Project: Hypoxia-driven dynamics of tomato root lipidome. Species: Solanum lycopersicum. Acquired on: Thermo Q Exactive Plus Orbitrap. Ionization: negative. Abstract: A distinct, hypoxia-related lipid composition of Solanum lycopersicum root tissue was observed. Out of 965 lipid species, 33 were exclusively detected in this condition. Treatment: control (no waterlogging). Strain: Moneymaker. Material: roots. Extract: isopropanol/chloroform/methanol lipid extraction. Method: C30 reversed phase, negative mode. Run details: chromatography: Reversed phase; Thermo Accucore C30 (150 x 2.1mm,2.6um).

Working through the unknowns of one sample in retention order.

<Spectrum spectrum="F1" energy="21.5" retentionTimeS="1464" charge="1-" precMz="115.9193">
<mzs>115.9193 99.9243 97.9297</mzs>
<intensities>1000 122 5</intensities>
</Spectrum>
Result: Likely inorganic or metal-containing ion. This scan alone may not settle the call. (p = 0.78)

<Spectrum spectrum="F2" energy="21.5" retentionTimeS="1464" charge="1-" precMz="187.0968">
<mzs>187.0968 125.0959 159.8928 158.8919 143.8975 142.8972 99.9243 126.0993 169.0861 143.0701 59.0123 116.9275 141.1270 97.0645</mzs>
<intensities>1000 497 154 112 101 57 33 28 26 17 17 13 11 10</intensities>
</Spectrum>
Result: Likely inorganic or metal-containing ion. This scan alone may not settle the call. (p = 0.78)

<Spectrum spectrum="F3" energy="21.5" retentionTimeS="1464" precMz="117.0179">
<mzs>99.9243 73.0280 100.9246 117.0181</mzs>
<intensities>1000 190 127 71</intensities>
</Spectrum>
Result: Likely inorganic or metal-containing ion. (p = 0.80) The spectrum may be mixed.

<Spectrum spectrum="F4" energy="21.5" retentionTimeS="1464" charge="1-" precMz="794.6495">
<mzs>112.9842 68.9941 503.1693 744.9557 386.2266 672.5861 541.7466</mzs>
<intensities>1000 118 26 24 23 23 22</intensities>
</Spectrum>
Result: Ion formula probably C45H89NNaO8-. This ion alone may not settle the call.

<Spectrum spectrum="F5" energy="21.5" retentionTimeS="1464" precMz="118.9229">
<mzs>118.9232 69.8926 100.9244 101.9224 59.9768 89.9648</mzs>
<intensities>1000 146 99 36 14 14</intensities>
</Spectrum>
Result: Likely inorganic or metal-containing ion. (p = 0.80) The spectrum may be mixed.

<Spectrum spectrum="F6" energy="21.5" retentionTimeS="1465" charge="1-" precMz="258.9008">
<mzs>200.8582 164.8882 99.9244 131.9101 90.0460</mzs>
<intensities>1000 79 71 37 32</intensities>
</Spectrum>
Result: Likely inorganic or metal-containing ion. This scan alone may not settle the call. (p = 0.78)

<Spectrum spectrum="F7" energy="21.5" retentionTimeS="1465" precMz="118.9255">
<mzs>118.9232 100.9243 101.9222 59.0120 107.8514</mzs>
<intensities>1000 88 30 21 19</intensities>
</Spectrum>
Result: Likely inorganic or metal-containing ion. (p = 0.65) The spectrum may be mixed.

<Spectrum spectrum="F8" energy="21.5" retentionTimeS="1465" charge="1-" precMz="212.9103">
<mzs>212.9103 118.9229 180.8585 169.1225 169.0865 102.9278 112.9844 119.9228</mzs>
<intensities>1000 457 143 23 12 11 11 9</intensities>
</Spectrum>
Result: Likely inorganic or metal-containing ion. (p = 0.80)
